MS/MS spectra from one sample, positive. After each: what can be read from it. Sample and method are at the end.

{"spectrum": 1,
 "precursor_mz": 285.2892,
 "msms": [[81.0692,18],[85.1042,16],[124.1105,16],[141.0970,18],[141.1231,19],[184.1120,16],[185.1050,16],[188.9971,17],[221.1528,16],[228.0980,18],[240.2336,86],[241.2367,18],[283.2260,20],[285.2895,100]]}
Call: Tentative composition C17H37N2O+. This scan alone may not settle the call. Much of the strong signal is not assigned to this ion. tR 4.7 min.

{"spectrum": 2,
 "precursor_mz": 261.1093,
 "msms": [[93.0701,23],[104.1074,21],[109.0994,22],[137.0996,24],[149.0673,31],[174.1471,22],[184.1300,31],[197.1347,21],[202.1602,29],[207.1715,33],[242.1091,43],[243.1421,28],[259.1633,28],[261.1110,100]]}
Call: Tentative composition C13H18NaO4+. Another ion of the same compound would help confirm this. Much of the strong signal is not assigned to this ion. tR 4.7 min.

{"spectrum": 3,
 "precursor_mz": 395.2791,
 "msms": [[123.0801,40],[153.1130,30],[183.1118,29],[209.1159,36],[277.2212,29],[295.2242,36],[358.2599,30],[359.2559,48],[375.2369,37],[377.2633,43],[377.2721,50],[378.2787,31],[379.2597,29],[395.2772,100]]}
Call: Tentative composition C23H39O5+. This scan alone may not settle the call. Much of the strong signal is not assigned to this ion. tR 4.5 min.

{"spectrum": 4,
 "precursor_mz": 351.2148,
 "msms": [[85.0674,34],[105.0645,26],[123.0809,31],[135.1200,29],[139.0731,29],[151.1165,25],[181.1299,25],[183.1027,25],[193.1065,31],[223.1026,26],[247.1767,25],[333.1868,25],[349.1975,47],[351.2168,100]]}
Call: Tentative composition C20H31O5+. This scan alone may not settle the call. Much of the strong signal is not assigned to this ion. tR 4.4 min.

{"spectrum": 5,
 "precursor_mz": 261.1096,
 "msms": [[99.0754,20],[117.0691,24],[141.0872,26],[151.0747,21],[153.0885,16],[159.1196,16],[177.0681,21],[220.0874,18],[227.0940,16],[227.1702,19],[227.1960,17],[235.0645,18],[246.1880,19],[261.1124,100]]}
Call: Tentative composition C13H18NaO4+. Another ion of the same compound would help confirm this. tR 4.8 min.

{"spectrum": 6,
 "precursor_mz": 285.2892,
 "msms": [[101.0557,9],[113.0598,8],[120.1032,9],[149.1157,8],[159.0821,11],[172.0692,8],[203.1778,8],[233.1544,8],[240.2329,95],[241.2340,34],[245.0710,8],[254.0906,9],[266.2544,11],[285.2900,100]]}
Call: Tentative composition C17H37N2O+. tR 4.7 min.
Peak formulas, by exact mass: 285.2900 C17H37N2O+ (precursor); 240.2329 C15H30NO+
Chance of each structure for C17H36N2O [M+H]+: N-[2-(dimethylamino)ethyl]tridecanamide, CCCCCCCCCCCCC(=O)NCCN(C)C (0.14); N-[3-(Dimethylamino)propyl]dodecanamide, CCCCCCCCCCCC(=O)NCCCN(C)C (0.08); N-[3-(ethylamino)propyl]dodecanamide, CCCCCCCCCCCC(=O)NCCCNCC (0.03); other (0.75)

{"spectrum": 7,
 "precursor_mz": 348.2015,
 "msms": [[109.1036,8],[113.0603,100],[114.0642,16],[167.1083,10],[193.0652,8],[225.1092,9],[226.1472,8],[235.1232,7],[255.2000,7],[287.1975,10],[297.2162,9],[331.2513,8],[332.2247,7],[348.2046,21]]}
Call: C16H30NO7+; most likely C16H26O7 as [M+NH4]+. No structure assigned. This scan alone may not settle the call. tR 4.6 min.
Peak formulas, by exact mass: 167.1083 C10H15O2+; 113.0603 C6H9O2+
Chance of each structure for C16H26O7 [M+NH4]+: Tetraethylene glycol dimethacrylate, C=C(C)C(=O)OCCOCCOCCOCCOC(=O)C(=C)C (0.37); other (0.63)

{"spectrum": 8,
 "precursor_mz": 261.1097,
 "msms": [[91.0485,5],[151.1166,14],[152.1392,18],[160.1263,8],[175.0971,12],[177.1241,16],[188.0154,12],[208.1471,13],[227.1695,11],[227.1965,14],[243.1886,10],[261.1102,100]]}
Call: Tentative composition C13H18NaO4+. Another ion of the same compound would help confirm this. tR 4.7 min.

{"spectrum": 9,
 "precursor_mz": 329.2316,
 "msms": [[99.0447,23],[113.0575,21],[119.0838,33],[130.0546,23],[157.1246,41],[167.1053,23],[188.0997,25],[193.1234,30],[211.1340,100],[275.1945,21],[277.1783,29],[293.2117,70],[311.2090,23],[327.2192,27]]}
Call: Tentative composition C18H33O5+. Much of the strong signal is not assigned to this ion. tR 4.4 min.

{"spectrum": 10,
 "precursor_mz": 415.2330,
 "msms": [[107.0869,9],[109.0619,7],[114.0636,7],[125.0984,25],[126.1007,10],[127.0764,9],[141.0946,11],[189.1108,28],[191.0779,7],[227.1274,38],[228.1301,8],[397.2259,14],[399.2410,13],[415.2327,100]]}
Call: Tentative composition C21H35O8+. Another ion of the same compound would help confirm this. tR 4.3 min.

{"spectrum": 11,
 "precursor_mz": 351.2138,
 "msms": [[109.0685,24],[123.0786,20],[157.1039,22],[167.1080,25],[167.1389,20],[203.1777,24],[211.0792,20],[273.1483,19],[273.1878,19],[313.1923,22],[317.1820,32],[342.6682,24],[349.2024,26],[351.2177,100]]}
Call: Tentative composition C20H31O5+. This scan alone may not settle the call. Much of the strong signal is not assigned to this ion. tR 4.4 min.

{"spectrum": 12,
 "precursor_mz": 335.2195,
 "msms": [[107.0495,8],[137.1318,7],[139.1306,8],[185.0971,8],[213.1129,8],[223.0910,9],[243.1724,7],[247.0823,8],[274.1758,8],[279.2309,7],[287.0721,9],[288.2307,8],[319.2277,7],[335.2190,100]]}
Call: Tentative composition C20H31O4+. This scan alone may not settle the call. tR 4.9 min.

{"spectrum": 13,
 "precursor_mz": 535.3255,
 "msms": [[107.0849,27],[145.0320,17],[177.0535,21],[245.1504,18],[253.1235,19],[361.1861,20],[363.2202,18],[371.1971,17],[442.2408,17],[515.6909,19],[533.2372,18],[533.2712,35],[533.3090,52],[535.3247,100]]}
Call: Unassigned. tR 4.4 min.

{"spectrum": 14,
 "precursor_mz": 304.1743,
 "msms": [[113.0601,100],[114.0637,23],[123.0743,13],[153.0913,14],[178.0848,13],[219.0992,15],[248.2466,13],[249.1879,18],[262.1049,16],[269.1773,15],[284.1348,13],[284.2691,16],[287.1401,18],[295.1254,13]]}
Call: Tentative composition C14H26NO6+. This scan alone may not settle the call. Much of the strong signal is not assigned to this ion. tR 4.6 min.

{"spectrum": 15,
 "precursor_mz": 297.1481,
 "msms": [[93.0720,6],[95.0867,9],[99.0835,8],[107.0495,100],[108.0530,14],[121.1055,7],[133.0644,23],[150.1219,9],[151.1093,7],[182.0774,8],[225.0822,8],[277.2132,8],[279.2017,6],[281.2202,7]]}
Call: C19H21O3+; most likely C19H20O3 as [M+H]+. No structure assigned. tR 4.4 min.
Peak formulas, by exact mass: 133.0644 C9H9O+; 107.0495 C7H7O+; 95.0867 C7H11+

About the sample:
Organism: Homo sapiens
Instrument: maXis
Sample metadata: clinical group: healthy; material: skin swab, lower back; time: Week 11; method: reverse phase C18, positive ESI, Maxis Impact II
Study: Lululemon clothes study
